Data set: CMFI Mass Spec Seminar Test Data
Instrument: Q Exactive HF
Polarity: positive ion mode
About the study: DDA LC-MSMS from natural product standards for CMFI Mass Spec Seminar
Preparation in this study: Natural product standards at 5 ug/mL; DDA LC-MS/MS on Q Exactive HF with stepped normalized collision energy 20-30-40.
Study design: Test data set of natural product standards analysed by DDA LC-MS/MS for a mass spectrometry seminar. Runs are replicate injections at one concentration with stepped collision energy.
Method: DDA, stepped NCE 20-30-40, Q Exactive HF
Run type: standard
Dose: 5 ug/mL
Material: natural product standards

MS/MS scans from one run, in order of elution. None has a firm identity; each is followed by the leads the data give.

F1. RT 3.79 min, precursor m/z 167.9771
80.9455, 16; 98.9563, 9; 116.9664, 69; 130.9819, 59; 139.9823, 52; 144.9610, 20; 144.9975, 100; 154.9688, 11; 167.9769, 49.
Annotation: Likely inorganic or metal-containing ion. Confidence 0.80.

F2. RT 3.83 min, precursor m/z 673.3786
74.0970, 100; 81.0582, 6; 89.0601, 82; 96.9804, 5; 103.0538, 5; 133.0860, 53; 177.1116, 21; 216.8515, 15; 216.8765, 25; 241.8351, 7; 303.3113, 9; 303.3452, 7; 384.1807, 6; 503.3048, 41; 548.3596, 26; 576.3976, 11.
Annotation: Low-mass fragments fit 133.0860 C6H13O3+, 103.0538 C8H7+, 89.0601 C4H9O2+. Commonly read as 133.0860 (polyethylene glycol unit), 89.0601 (polyethylene glycol unit), though other structures fit.

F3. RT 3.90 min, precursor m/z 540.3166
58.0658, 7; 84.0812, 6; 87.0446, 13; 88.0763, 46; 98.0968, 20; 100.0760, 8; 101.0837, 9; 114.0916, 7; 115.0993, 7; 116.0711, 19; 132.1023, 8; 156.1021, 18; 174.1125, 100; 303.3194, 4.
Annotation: Likely formula C28H45NO9 ([M+H]+, ion C28H46NO9+). Class: Organooxygen compounds. Confidence 0.86.
Peaks:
58.0658 = C3H8N+
84.0812 = C5H10N+
87.0446 = C4H7O2+
88.0763 = C4H10NO+
98.0968 = C6H12N+
100.0760 = C5H10NO+
114.0916 = C6H12NO+
116.0711 = C5H10NO2+
132.1023 = C6H14NO2+
156.1021 = C8H14NO2+
174.1125 = C8H16NO3+
Structure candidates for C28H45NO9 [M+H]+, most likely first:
COC1C=CC(=O)OC(C)CC=CC=CC(O)C(C)CC(CC=O)C1OC1OC(C)C(O)C(N(C)C)C1O: 16%
not listed: 84%

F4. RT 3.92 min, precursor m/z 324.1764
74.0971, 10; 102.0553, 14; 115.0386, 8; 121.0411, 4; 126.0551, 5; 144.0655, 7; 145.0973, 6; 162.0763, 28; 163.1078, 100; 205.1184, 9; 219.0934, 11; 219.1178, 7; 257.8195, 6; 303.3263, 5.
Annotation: Likely formula C12H25N3O7 ([M+H]+, ion C12H26N3O7+). Class: Organooxygen compounds. Confidence 0.95.
Peaks:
74.0971 = C4H12N+
102.0553 = C4H8NO2+
115.0386 = C5H7O3+
126.0551 = C6H8NO2+
144.0655 = C6H10NO3+
145.0973 = C6H13N2O2+
162.0763 = C6H12NO4+
163.1078 = C6H15N2O3+
205.1184 = C8H17N2O4+
Structure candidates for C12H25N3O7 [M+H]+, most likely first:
4-O-(6-Amino-6-deoxy-glucopyranosyl)-2-deoxy-streptamine, NCC1OC(OC2C(N)CC(N)C(O)C2O)C(O)C(O)C1O: 27%
Paromamine, NC1CC(N)C(OC2OC(CO)C(O)C(O)C2N)C(O)C1O: 21%
Tobramycin, fragment AB or degraded, NC1CC(N)C(OC2OC(CO)C(O)C(N)C2O)C(O)C1O: 10%
not listed: 42%

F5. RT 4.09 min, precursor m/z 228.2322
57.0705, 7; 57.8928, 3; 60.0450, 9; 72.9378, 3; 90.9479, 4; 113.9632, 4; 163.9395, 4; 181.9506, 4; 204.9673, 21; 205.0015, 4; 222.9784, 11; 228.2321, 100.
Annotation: Ion formula probably C14H30NO+.

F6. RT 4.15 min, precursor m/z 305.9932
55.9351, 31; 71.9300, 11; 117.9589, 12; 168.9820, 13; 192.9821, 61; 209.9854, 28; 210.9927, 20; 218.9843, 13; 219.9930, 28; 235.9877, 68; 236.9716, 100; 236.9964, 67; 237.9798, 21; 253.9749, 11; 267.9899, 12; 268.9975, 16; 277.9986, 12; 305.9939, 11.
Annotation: Likely inorganic or metal-containing ion. Confidence 0.80.

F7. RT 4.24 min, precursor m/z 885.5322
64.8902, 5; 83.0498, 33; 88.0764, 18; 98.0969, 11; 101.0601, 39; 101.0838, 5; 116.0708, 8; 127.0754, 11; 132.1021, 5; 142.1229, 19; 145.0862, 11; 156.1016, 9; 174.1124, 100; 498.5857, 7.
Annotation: [M+H]+ of C45H76N2O15; best candidate, uncertain: spiramycin II, COC1C(OC(C)=O)CC(=O)OC(C)CC=CC=CC(OC2CCC(N(C)C)C(C)O2)C(C)CC(CC=O)C1OC1OC(C)C(OC2CC(C)(O)C(O)C(C)O2)C(N(C)C)C1O. Class: Organooxygen compounds. Confidence 0.50.
Peaks:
83.0498 = C5H7O+
88.0764 = C4H10NO+
98.0969 = C6H12N+
101.0601 = C5H9O2+
116.0708 = C5H10NO2+
127.0754 = C7H11O2+
132.1021 = C6H14NO2+
142.1229 = C8H16NO+
145.0862 = C7H13O3+
156.1016 = C8H14NO2+
174.1124 = C8H16NO3+
Structure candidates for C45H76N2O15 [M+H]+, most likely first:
spiramycin II, COC1C(OC(C)=O)CC(=O)OC(C)CC=CC=CC(OC2CCC(N(C)C)C(C)O2)C(C)CC(CC=O)C1OC1OC(C)C(OC2CC(C)(O)C(O)C(C)O2)C(N(C)C)C1O: 50%
COC1C(O)CC(=O)OC(C)CC=CC=CC(OC2CCC(N(C)C)C(C)O2)C(C)CC(CC=O)C1OC1OC(C)C(OC2CC(C)(O)C(O)C(C)O2)C(N(C)C)C1OC(C)=O: 8%
not listed: 42%

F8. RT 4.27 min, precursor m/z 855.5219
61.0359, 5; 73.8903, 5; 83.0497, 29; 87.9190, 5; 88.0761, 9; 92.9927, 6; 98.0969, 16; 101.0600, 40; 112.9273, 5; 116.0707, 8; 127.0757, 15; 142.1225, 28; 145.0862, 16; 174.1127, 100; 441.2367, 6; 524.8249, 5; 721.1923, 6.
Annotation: [M+H]+ of C44H74N2O14; a weak lead is C=COC1C(O)CC(=O)OC(C)CC=CC=CC(OC2CCC(N(C)C)C(C)O2)C(C)CC(CC=O)C1OC1OC(C)C(OC2CC(C)(O)C(O)C(C)O2)C(N(C)C)C1O or something close to it. Class: Organooxygen compounds. Confidence 0.53.
Peaks:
83.0497 = C5H7O+
88.0761 = C4H10NO+
98.0969 = C6H12N+
101.0600 = C5H9O2+
116.0707 = C5H10NO2+
127.0757 = C7H11O2+
142.1225 = C8H16NO+
145.0862 = C7H13O3+
174.1127 = C8H16NO3+
Structure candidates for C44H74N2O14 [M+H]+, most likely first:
C=COC1C(O)CC(=O)OC(C)CC=CC=CC(OC2CCC(N(C)C)C(C)O2)C(C)CC(CC=O)C1OC1OC(C)C(OC2CC(C)(O)C(O)C(C)O2)C(N(C)C)C1O: 35%
17-Methylenespiramycin, C=C(C=O)C1CC(C)C(OC2CCC(N(C)C)C(C)O2)C=CC=CCC(C)OC(=O)CC(O)C(OC)C1OC1OC(C)C(OC2CC(C)(O)C(O)C(C)O2)C(N(C)C)C1O: 29%
CC(=O)OC1CC(=O)OC(C)CC=CC=CC(OC2CCC(N(C)C)C(C)O2)C(C)CC(CC=O)C(OC2OC(C)C(OC3CC(C)(O)C(O)C(C)O3)C(N(C)C)C2O)C1: 3%
not listed: 33%

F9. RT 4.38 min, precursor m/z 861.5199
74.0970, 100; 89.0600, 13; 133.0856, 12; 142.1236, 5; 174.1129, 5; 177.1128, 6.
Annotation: Low-mass fragments fit 133.0856 C6H13O3+, 89.0600 C4H9O2+.

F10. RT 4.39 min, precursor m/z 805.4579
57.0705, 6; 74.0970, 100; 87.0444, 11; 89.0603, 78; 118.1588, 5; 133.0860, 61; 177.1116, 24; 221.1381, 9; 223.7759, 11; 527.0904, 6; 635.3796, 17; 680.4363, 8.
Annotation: Low-mass fragments fit 133.0860 C6H13O3+, 87.0444 C4H7O2+. Commonly read as 133.0860 (polyethylene glycol unit), though other structures fit.

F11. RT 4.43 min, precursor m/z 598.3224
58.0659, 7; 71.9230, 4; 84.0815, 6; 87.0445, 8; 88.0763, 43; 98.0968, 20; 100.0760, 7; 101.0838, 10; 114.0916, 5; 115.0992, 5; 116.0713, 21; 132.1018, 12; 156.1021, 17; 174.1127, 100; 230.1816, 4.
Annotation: [M+H]+ of C30H47NO11; a weak lead is COC1C(OC(C)=O)CC(=O)OC(C)CC=CC=CC(=O)C(C)CC(CC=O)C1OC1OC(C)C(O)C(N(C)C)C1O or something close to it. Confidence 0.52.
Peaks:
58.0659 = C3H8N+
84.0815 = C5H10N+
87.0445 = C4H7O2+
88.0763 = C4H10NO+
98.0968 = C6H12N+
100.0760 = C5H10NO+
114.0916 = C6H12NO+
116.0713 = C5H10NO2+
132.1018 = C6H14NO2+
156.1021 = C8H14NO2+
174.1127 = C8H16NO3+
Structure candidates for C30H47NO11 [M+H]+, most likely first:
COC1C(OC(C)=O)CC(=O)OC(C)CC=CC=CC(=O)C(C)CC(CC=O)C1OC1OC(C)C(O)C(N(C)C)C1O: 41%
not listed: 59%

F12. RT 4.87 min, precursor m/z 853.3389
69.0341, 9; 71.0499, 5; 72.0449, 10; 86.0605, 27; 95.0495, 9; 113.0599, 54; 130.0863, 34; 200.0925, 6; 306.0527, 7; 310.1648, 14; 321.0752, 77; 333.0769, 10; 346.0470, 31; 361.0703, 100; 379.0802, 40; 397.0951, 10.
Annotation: Low-mass fragments fit 130.0863 C6H12NO2+, 113.0599 C6H9O2+, 95.0495 C6H7O+, 86.0605 C4H8NO+, 72.0449 C3H6NO+.

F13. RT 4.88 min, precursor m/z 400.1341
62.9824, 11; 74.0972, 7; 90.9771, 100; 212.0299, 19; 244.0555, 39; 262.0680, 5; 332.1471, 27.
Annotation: Tentative formulas, best first: C18H27NO5PS+ (58% of fragment height).

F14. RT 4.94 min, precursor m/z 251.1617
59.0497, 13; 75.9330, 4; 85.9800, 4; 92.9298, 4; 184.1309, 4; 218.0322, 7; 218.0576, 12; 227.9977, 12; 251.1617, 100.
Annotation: Ion formula probably C13H24NaO3+.

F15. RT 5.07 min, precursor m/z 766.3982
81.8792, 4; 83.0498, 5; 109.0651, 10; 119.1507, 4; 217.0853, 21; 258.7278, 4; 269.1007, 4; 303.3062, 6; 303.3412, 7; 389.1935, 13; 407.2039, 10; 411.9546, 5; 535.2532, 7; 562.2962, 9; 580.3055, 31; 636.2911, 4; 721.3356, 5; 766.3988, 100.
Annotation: [M+Na]+ of C37H61NO14; a weak lead is Leucomycin A9, COC1C(O)CC(=O)OC(C)CC=CC=CC(O)C(C)CC(CC=O)C1OC1OC(C)C(OC2CC(C)(O)C(OC(C)=O)C(C)O2)C(N(C)C)C1O or something close to it. Class: Organooxygen compounds. Confidence 0.52.
Peaks:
83.0498 = C5H7O+
109.0651 = C7H9O+
217.0853 = C13H13O3+
269.1007 = C11H18NaO6+
389.1935 = C20H30NaO6+
407.2039 = C20H32NaO7+
766.3988 = C37H61NNaO14+ precursor
Structure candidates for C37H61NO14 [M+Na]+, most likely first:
Leucomycin A9, COC1C(O)CC(=O)OC(C)CC=CC=CC(O)C(C)CC(CC=O)C1OC1OC(C)C(OC2CC(C)(O)C(OC(C)=O)C(C)O2)C(N(C)C)C1O: 44%
COC1C(O)CC(=O)OC(C)CC=CC=CC(O)C(C)CC(CC=O)C1OC1OC(C)C(OC2CC(C)(OC(C)=O)C(O)C(C)O2)C(N(C)C)C1O: 6%
COC1C(O)CC(=O)OC(C)CC=CC=CC(O)C(C)CC(C(C)=O)C1OC1OC(C)C(OC2CC(C)(O)C(OC(C)=O)C(C)O2)C(N(C)C)C1O (in silico): 3%
not listed: 47%

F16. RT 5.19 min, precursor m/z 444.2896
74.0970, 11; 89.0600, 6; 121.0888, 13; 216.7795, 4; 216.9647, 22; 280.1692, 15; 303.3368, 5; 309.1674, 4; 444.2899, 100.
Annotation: Low-mass fragments fit 89.0600 C4H9O2+, 74.0970 C4H12N+. Commonly read as 89.0600 (polyethylene glycol unit), though other structures fit.

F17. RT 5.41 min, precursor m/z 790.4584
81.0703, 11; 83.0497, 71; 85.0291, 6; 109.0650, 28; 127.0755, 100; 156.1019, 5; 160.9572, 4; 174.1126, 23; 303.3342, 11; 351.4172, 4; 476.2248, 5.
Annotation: Likely formula C39H67NO15 ([M+H]+, ion C39H68NO15+). Confidence 0.85.
Peaks:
81.0703 = C6H9+
83.0497 = C5H7O+
85.0291 = C4H5O2+
109.0650 = C7H9O+
127.0755 = C7H11O2+
156.1019 = C8H14NO2+
174.1126 = C8H16NO3+

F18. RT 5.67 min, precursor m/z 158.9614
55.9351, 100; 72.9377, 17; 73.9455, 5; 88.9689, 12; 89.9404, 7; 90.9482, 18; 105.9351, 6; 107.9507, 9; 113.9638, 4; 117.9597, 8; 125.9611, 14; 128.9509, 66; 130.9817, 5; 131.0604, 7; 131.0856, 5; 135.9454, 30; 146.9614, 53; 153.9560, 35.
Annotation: Likely inorganic or metal-containing ion. Confidence 0.80.

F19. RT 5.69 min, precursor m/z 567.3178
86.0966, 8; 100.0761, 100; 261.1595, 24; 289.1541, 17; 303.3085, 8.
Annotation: Likely CC(C)CC(NC(=O)C(CCc1ccccc1)NC(=O)CN1CCOCC1)C(=O)NC(Cc1ccccc1)C(=O)O or a close isomer (C31H42N4O6, [M+H]+). Confidence 0.72.
Peaks:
86.0966 = C5H12N+
100.0761 = C5H10NO+
261.1595 = C15H21N2O2+
289.1541 = C16H21N2O3+
Structure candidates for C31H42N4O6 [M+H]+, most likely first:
CC(C)CC(NC(=O)C(CCc1ccccc1)NC(=O)CN1CCOCC1)C(=O)NC(Cc1ccccc1)C(=O)O: 72%
not listed: 28%

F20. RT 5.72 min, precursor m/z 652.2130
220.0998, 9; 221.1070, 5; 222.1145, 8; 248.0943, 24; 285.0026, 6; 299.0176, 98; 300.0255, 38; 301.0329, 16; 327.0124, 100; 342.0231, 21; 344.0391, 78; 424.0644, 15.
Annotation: Likely formula C32H38BrN5O5 ([M+H]+, ion C32H39BrN5O5+). Confidence 0.77.
Peaks:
221.1070 = C15H13N2+
285.0026 = C14H10BrN2+
299.0176 = C15H12BrN2+
300.0255 = C15H13BrN2+•
301.0329 = C15H14BrN2+
327.0124 = C16H12BrN2O+
342.0231 = C16H13BrN3O+
344.0391 = C16H15BrN3O+
424.0644 = C18H21BrN2O5+•
Structure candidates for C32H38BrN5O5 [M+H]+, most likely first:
CC(C)CC1C(=O)N2CCCC2C2(O)OC(NC(=O)C3=CN(C)C4Cc5c(Br)[nH]c6cccc(c56)C4=C3)(C(C)C)C(=O)N12 (in silico): 7%
CCC(C)C1C(=O)N2CCCC2C2(O)OC(NC(=O)C3=CN(C)C4Cc5c(Br)[nH]c6cccc(c56)C4=C3)(C(C)C)C(=O)N12 (in silico): 3%
not listed: 90%

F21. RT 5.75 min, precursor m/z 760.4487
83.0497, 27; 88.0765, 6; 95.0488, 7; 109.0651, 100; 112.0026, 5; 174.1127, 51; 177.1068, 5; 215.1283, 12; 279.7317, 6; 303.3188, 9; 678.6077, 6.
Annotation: [M+H]+ of C38H65NO14; a weak lead is COC1C(O)CC(=O)OC(C)CC=CC(O)C(C)CC(CC=O)C1OC1OC(C)C(OC2CC(C)(O)C(OC(=O)CC(C)C)C(C)O2)C(N(C)C)C1O or something close to it. Class: Organooxygen compounds. Confidence 0.52.
Peaks:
83.0497 = C5H7O+
88.0765 = C4H10NO+
95.0488 = C6H7O+
109.0651 = C7H9O+
112.0026 = C4H2NO3+
174.1127 = C8H16NO3+
215.1283 = C11H19O4+

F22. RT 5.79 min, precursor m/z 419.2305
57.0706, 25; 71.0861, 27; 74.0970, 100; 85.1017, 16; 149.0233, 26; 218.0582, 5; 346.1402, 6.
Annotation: Low-mass fragments fit 85.1017 C6H13+, 71.0861 C5H11+.

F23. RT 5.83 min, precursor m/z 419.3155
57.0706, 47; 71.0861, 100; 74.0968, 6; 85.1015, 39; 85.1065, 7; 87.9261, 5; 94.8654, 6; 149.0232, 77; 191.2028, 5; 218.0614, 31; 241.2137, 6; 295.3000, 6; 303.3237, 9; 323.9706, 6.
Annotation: Likely formula C26H42O4 ([M+H]+, ion C26H43O4+). Class: Benzene and substituted derivatives. Confidence 0.95.
Peaks:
57.0706 = C4H9+
71.0861 = C5H11+
85.1015 = C6H13+
149.0232 = C8H5O3+
295.3000 = C20H39O+
Structure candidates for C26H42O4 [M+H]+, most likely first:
Diisononyl phthalate, CC(C)CCCCCCOC(=O)c1ccccc1C(=O)OCCCCCCC(C)C: 30%
Bis(3,5,5-trimethylhexyl) phthalate, CC(CCOC(=O)c1ccccc1C(=O)OCCC(C)CC(C)(C)C)CC(C)(C)C: 5%
bis(2,4-dimethylheptyl) benzene-1,2-dicarboxylate, CCCC(C)CC(C)COC(=O)c1ccccc1C(=O)OCC(C)CC(C)CCC: 3%
not listed: 62%

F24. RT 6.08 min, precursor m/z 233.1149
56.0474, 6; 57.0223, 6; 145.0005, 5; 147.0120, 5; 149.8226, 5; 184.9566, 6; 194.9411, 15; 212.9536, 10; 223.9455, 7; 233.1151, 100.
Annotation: Composition C12H18NaO3+; not identified further. Another ion of the same compound would help confirm this.

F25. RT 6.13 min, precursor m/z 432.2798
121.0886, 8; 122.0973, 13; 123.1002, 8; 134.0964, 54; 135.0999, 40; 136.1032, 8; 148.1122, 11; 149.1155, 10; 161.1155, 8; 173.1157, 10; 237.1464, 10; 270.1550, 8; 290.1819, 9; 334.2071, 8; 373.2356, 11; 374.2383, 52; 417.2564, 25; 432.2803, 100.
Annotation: Low-mass fragments fit 148.1122 C10H14N+, 134.0964 C9H12N+.
